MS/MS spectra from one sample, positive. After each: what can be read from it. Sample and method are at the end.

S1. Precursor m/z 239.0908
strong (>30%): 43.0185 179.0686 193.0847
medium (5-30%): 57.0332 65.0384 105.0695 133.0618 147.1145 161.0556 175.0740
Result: Losses from the precursor: CH2O2 to 193.0847, C2H4O2 to 179.0686, CH2O2 + H2O to 175.0740. Low-mass fragments fit 105.0695 C8H9+, 65.0384 C5H5+, 57.0332 C3H5O+.

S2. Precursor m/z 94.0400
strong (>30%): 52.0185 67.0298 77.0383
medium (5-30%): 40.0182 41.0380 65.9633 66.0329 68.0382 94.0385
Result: Best ion formula, uncertain: C4H4N3+. The call may need more than this one scan. Confidence 0.64.
Assigned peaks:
40.0182: C2H2N+ (loss of C2H2N2)
52.0185: C3H2N+ (loss of CH2N2)
67.0298: C3H3N2+ (loss of HCN)

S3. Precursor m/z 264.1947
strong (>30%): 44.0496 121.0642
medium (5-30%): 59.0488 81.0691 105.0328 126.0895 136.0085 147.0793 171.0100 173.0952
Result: Best ion formula, uncertain: C16H26NO2+. Confidence 0.86.
Assigned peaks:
44.0496: C2H6N+
59.0488: C3H7O+
81.0691: C6H9+
105.0328: C7H5O+
121.0642: C8H9O+
147.0793: C10H11O+
Possible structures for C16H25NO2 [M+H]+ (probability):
N-Desmethylvenlafaxine, CNCC(c1ccc(OC)cc1)C1(O)CCCCC1 0.26
2-[4-(2-methoxyphenyl)-2,2-dimethyloxan-4-yl]ethanamine, COc1ccccc1C1(CCN)CCOC(C)(C)C1 0.03
not listed 0.71

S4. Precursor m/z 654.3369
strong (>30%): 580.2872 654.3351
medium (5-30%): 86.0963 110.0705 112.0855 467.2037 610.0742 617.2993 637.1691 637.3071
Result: Low-mass fragments fit 110.0705 C5H8N3+, 86.0963 C5H12N+. Often a marker: 110.0705 (histidine immonium), 86.0963 (leucine or isoleucine immonium); isomers are possible.

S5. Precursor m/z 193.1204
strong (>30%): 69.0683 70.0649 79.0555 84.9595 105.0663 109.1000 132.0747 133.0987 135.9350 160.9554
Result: Losses from the precursor: C2H4O2 to 133.0987. Low-mass fragments fit 70.0649 C4H8N+. Often a marker: 70.0649 (proline immonium); isomers are possible.

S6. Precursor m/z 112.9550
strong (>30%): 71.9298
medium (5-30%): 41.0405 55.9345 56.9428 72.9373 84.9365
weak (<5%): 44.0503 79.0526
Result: Reads as inorganic or metal-containing ion. Confidence 0.80.

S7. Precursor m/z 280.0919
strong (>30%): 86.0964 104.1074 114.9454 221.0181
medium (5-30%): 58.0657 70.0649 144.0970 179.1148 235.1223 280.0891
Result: Tentatively Glycero-3-phosphocholine, C[N+](C)(C)CCOP(=O)([O-])OCC(O)CO (C8H20NO6P, [M+Na]+). Class: Glycerophospholipids. Confidence 0.58.
Assigned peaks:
58.0657: C3H8N+
70.0649: C4H8N+
86.0964: C5H12N+
104.1074: C5H14NO+
221.0181: C5H11NaO6P+ (loss of C3H9N)
280.0891: C8H20NNaO6P+ (precursor)
Possible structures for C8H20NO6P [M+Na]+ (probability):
Glycero-3-phosphocholine, C[N+](C)(C)CCOP(=O)([O-])OCC(O)CO 0.58
beta-glycerylphosphocholine, C[N+](C)(C)CCOP(=O)([O-])OC(CO)CO 0.10
not listed 0.32

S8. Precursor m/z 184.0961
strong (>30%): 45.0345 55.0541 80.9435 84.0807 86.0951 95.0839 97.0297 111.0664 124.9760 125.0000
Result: Best ion formula, uncertain: C9H14NO3+. A better scan would help confirm this.

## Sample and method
Sample origin: Homo sapiens
Instrument: 6545 Q-TOF LC/MS
Dataset: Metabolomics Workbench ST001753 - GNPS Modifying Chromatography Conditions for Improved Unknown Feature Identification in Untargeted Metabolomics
Keywords: GNPS
